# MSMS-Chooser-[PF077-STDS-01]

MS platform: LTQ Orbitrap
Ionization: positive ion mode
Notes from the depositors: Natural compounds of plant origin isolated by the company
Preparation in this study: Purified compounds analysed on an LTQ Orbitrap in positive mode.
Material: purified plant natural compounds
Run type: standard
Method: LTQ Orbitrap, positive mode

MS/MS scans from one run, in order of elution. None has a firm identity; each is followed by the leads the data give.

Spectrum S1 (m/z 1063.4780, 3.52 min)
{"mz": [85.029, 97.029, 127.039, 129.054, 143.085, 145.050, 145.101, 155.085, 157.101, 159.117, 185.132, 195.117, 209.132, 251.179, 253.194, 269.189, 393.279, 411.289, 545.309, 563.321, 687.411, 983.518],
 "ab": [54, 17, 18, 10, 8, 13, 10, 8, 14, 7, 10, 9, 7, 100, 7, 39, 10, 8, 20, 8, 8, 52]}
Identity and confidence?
Small ions: 159.117 C12H15+, 157.101 C12H13+, 155.085 C12H11+, 143.085 C11H11+, 85.029 C4H5O2+. No confident formula. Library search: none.

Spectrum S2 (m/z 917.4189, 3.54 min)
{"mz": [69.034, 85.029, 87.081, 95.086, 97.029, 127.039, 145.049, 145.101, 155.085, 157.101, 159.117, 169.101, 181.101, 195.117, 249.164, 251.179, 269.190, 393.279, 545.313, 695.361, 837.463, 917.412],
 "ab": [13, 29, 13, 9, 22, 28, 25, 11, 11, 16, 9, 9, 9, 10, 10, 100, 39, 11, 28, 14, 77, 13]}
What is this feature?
Small ions: 159.117 C12H15+, 155.085 C12H11+, 145.101 C11H13+, 95.086 C7H11+, 85.029 C4H5O2+. No confident formula. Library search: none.

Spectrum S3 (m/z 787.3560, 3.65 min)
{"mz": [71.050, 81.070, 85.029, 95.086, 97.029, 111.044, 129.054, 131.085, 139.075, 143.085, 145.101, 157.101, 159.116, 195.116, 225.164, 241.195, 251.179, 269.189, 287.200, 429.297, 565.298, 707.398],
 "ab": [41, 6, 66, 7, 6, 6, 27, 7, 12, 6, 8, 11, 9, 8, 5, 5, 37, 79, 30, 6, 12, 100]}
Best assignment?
[M+H]+ of C38H58O15S; a weak lead is C=C1CCC2(OC1)OC1CC3C4CC=C5CC(O)CC(OC6OCC(OS(=O)(=O)O)C(O)C6OC6OC(C)C(O)C(O)C6O)C5(C)C4CCC3(C)C1C2C or something close to it. Likely class: Steroids and steroid derivatives. (p = 0.51).
Peak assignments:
71.050 C4H7O+
81.070 C6H9+
85.029 C4H5O2+
95.086 C7H11+
97.029 C5H5O2+
111.044 C6H7O2+
129.054 C6H9O3+
131.085 C10H11+
139.075 C8H11O2+
143.085 C11H11+
145.101 C11H13+
157.101 C12H13+
159.116 C12H15+
195.116 C15H15+
225.164 C17H21+
241.195 C18H25+
251.179 C19H23+
269.189 C19H25O+
287.200 C19H27O2+
429.297 C27H41O4+
565.298 C30H45O10+
707.398 C38H59O12+
Ranked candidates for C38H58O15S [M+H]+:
C=C1CCC2(OC1)OC1CC3C4CC=C5CC(O)CC(OC6OCC(OS(=O)(=O)O)C(O)C6OC6OC(C)C(O)C(O)C6O)C5(C)C4CCC3(C)C1C2C, p=0.43
C=C1COC2(CC1O)OC1CC3C4CC=C5CC(O)CC(OC6OCC(S(=O)(=O)O)C(O)C6OC6OC(C)C(O)C(O)C6O)C5(C)C4CCC3(C)C1C2C, p=0.03
something else, p=0.54

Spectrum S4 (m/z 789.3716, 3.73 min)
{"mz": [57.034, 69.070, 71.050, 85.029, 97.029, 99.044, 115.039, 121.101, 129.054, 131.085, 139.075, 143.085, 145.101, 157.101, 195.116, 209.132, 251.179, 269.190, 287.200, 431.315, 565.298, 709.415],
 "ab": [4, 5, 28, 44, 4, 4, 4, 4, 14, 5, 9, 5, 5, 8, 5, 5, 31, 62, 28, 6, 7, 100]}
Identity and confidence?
Best ion formula, uncertain: C38H61O15S+. (p = 0.87).
Peak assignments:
57.034 C3H5O+
69.070 C5H9+
71.050 C4H7O+
85.029 C4H5O2+
115.039 C5H7O3+
121.101 C9H13+
129.054 C6H9O3+
131.085 C10H11+
139.075 C8H11O2+
143.085 C11H11+
145.101 C11H13+
157.101 C12H13+
195.116 C15H15+
209.132 C16H17+
251.179 C19H23+
269.190 C19H25O+
287.200 C19H27O2+
565.298 C30H45O10+
709.415 C38H61O12+

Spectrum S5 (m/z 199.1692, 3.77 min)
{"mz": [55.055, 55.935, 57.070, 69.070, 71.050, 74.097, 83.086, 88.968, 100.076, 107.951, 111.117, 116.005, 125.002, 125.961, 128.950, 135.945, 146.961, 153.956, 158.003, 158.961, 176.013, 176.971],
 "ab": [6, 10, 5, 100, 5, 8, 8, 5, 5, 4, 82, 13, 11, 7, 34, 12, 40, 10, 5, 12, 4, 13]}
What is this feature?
Ion C12H23O2+, likely [M+H]+ of C12H22O2; structure open. (p = 0.87).
Peak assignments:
55.055 C4H7+
57.070 C4H9+
69.070 C5H9+
71.050 C4H7O+
83.086 C6H11+
111.117 C8H15+

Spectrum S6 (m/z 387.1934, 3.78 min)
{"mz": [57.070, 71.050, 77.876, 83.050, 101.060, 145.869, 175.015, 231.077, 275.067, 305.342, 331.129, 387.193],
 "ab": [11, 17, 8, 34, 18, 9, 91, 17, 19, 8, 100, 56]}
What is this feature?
Best ion formula, uncertain: C21H27N2O5+. (p = 0.75).
Peak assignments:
57.070 C4H9+
71.050 C4H7O+
83.050 C5H7O+
101.060 C5H9O2+
231.077 C12H11N2O3+
275.067 C13H11N2O5+
331.129 C17H19N2O5+
387.193 C21H27N2O5+ precursor

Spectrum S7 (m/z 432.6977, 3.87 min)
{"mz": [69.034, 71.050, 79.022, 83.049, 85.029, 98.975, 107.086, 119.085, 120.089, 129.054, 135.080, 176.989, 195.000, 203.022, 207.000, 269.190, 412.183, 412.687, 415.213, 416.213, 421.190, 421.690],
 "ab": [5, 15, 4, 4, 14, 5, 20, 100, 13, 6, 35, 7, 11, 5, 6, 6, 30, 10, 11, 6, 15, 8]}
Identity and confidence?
Small ions: 119.085 C9H11+, 107.086 C8H11+, 85.029 C4H5O2+. No confident formula. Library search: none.

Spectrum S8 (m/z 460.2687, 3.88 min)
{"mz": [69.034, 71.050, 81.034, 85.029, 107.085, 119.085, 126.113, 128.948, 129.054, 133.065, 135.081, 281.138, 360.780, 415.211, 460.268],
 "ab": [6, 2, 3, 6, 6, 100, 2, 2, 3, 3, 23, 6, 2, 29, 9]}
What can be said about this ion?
Neutral losses: C2H7N to 415.211. Small ions: 107.085 C8H11+, 85.029 C4H5O2+. Formula candidates: C26H38NO6+ (score 0.32, explains 79%). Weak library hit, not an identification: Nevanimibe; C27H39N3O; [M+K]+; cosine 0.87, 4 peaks.

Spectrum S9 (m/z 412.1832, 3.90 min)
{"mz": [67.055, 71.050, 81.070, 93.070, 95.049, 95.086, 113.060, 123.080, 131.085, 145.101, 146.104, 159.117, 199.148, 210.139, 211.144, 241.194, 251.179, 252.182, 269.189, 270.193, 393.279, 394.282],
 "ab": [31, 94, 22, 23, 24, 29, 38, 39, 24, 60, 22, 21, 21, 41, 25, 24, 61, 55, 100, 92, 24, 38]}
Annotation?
Small ions: 145.101 C11H13+, 131.085 C10H11+, 95.086 C7H11+, 93.070 C7H9+, 81.070 C6H9+, 67.055 C5H7+. No confident formula. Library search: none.

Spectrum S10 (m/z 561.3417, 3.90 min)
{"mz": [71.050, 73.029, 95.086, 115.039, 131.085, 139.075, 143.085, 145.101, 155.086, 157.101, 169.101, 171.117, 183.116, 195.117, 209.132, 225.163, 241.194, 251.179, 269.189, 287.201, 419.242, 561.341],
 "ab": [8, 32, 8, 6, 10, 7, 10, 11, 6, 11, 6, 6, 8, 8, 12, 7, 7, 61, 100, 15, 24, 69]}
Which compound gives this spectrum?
[M+H]+ of C32H48O8; a weak lead is C=C1CCC2(OC1)OC1CC3C4CC=C5CC(O)CC(OC6OCC(O)C(O)C6O)C5(C)C4CCC3(C)C1C2C or something close to it. Likely class: Steroids and steroid derivatives. (p = 0.51).
Peak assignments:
71.050 C4H7O+
73.029 C3H5O2+
95.086 C7H11+
115.039 C5H7O3+
131.085 C10H11+
139.075 C8H11O2+
143.085 C11H11+
145.101 C11H13+
155.086 C12H11+
157.101 C12H13+
169.101 C13H13+
171.117 C13H15+
183.116 C14H15+
195.117 C15H15+
209.132 C16H17+
225.163 C17H21+
241.194 C18H25+
251.179 C19H23+
269.189 C19H25O+
287.201 C19H27O2+
419.242 C24H35O6+
561.341 C32H49O8+ precursor
Ranked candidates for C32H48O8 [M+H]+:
C=C1CCC2(OC1)OC1CC3C4CC=C5CC(OC6OCC(O)C(O)C6O)CC(O)C5(C)C4CCC3(C)C1C2C, p=0.07
C=C1CCC2(OC1)OC1CC3C4CC=C5CC(O)CC(OC6OCC(O)C(O)C6O)C5(C)C4CCC3(C)C1C2C, p=0.06
something else, p=0.87

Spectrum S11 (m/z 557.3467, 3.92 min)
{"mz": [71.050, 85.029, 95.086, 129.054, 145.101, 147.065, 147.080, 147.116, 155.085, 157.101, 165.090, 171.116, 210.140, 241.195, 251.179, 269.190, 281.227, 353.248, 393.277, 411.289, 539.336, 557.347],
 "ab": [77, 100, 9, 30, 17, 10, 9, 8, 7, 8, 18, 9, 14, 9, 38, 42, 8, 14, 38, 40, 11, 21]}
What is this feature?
Ion C33H49O7+, likely [M+H]+ of C33H48O7; structure open. (p = 0.83).
Peak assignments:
71.050 C4H7O+
85.029 C4H5O2+
95.086 C7H11+
129.054 C6H9O3+
145.101 C11H13+
147.065 C6H11O4+
147.080 C10H11O+
147.116 C11H15+
155.085 C12H11+
157.101 C12H13+
165.090 C10H13O2+
171.116 C13H15+
241.195 C18H25+
251.179 C19H23+
269.190 C19H25O+
281.227 C21H29+
353.248 C24H33O2+
393.277 C27H37O2+
411.289 C27H39O3+
539.336 C33H47O6+
557.347 C33H49O7+ precursor

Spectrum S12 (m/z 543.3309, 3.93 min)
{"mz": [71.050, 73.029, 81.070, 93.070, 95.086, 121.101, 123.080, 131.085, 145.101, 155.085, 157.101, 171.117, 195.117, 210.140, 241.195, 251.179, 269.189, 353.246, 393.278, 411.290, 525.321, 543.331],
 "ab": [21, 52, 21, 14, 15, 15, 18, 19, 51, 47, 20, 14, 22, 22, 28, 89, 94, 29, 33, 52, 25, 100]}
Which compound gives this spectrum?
Best ion formula, uncertain: C32H47O7+. (p = 0.84).
Peak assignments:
71.050 C4H7O+
73.029 C3H5O2+
81.070 C6H9+
93.070 C7H9+
95.086 C7H11+
121.101 C9H13+
123.080 C8H11O+
131.085 C10H11+
145.101 C11H13+
155.085 C12H11+
157.101 C12H13+
171.117 C13H15+
195.117 C15H15+
241.195 C18H25+
251.179 C19H23+
269.189 C19H25O+
353.246 C24H33O2+
393.278 C27H37O2+
411.290 C27H39O3+
525.321 C32H45O6+
543.331 C32H47O7+ precursor

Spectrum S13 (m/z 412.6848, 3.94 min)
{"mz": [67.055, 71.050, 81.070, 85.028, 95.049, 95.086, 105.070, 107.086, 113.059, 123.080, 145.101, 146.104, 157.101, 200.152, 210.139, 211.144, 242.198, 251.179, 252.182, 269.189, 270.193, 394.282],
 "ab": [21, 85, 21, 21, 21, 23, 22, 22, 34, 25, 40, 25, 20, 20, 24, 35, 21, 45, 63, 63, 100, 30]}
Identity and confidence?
Small ions: 157.101 C12H13+, 145.101 C11H13+, 107.086 C8H11+, 105.070 C8H9+, 95.086 C7H11+, 85.028 C4H5O2+, 81.070 C6H9+, 67.055 C5H7+. No confident formula. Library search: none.

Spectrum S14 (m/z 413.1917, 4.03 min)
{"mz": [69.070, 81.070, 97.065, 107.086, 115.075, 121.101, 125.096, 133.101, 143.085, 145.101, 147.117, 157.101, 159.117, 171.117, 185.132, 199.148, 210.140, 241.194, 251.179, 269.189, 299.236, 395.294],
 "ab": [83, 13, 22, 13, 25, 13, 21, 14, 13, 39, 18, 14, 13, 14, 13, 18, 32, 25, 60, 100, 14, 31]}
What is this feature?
Small ions: 171.117 C13H15+, 159.117 C12H15+, 147.117 C11H15+, 145.101 C11H13+, 143.085 C11H11+, 121.101 C9H13+, 107.086 C8H11+, 81.070 C6H9+, 69.070 C5H9+. No confident formula. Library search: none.

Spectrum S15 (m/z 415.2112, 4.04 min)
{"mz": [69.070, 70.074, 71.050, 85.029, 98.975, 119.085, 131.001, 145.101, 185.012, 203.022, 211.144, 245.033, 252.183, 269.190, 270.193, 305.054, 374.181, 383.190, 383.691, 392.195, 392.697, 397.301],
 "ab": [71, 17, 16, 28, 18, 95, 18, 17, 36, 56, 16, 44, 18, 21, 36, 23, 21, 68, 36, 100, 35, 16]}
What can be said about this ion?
Small ions: 145.101 C11H13+, 119.085 C9H11+, 85.029 C4H5O2+, 69.070 C5H9+. No confident formula. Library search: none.

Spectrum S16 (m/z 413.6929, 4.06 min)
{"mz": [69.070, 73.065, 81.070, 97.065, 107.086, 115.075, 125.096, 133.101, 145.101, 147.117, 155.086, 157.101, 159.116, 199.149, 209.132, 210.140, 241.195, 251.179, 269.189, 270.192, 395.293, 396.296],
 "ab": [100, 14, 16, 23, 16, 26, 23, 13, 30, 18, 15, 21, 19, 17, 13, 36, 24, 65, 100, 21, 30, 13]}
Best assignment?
Small ions: 157.101 C12H13+, 155.086 C12H11+, 147.117 C11H15+, 107.086 C8H11+, 81.070 C6H9+, 69.070 C5H9+. No confident formula. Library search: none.

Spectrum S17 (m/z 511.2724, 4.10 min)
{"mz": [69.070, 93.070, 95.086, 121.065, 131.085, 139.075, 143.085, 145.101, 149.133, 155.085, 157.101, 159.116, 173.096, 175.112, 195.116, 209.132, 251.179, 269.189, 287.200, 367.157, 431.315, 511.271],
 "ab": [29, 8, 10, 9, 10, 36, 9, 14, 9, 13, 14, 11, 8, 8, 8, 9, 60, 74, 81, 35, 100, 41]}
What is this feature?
[M+H]+ of C27H42O7S; a weak lead is CC1CCC2(OC1)OC1CC3C4CC=C5CC(O)CC(OS(=O)(=O)O)C5(C)C4CCC3(C)C1C2C or something close to it. Likely class: Steroids and steroid derivatives. (p = 0.50).
Peak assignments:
69.070 C5H9+
93.070 C7H9+
95.086 C7H11+
121.065 C8H9O+
131.085 C10H11+
139.075 C8H11O2+
143.085 C11H11+
145.101 C11H13+
149.133 C11H17+
155.085 C12H11+
157.101 C12H13+
159.116 C12H15+
173.096 C12H13O+
175.112 C12H15O+
195.116 C15H15+
209.132 C16H17+
251.179 C19H23+
269.189 C19H25O+
287.200 C19H27O2+
367.157 C19H27O5S+
431.315 C27H43O4+
511.271 C27H43O7S+ precursor

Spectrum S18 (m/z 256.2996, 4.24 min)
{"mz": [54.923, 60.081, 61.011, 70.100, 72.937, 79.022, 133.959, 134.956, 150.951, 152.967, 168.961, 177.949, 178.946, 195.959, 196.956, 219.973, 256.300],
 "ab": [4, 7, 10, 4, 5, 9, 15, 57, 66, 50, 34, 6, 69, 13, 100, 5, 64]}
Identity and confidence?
Best ion formula, uncertain: C17H38N+. The call may need more than this one scan. Much of the strong signal is not assigned to this ion.

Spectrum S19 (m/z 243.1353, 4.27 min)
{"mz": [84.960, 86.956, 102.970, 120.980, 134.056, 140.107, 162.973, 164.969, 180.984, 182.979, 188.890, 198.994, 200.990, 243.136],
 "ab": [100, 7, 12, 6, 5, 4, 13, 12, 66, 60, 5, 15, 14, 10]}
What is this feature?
Reads as inorganic or metal-containing ion. (p = 0.80)

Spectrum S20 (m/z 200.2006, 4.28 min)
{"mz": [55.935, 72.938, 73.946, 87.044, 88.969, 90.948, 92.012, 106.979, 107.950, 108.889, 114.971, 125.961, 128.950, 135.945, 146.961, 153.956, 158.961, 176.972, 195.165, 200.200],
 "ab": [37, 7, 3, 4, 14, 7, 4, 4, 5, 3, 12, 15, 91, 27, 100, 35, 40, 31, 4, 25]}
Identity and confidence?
Best ion formula, uncertain: C12H26NO+. Much of the strong signal is not assigned to this ion.

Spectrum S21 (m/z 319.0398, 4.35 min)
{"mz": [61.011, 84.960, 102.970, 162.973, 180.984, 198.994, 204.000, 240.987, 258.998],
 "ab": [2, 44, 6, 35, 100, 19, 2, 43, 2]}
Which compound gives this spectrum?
Reads as inorganic or metal-containing ion. (p = 0.80)

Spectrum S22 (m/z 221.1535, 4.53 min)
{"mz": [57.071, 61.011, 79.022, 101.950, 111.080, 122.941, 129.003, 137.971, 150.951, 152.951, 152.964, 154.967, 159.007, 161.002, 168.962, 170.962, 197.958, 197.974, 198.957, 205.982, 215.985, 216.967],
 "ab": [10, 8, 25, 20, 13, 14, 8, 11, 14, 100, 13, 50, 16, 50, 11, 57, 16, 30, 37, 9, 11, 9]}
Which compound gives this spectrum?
Best ion formula, uncertain: C14H21O2+. The call may need more than this one scan. Much of the strong signal is not assigned to this ion.
